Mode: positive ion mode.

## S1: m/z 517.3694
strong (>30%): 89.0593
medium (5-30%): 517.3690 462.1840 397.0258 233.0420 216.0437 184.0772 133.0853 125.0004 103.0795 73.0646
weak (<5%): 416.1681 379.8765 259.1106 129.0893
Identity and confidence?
Ion C26H54NaO8+, likely [M+Na]+ of C26H54O8; structure open. Another ion of the same compound would help confirm this. Confidence 0.78. Retention 2.4 min.
Peak formulas, by exact mass: m/z 73.0646 C4H9O+; m/z 89.0593 C4H9O2+; m/z 133.0853 C6H13O3+; m/z 517.3690 C26H54NaO8+ (precursor)

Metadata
Sample origin: Tunicata
MS platform: 6545 Q-TOF LC/MS
Preparation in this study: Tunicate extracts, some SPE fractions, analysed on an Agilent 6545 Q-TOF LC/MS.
Material: tunicate
Method: Agilent 6545 Q-TOF LC/MS
Title: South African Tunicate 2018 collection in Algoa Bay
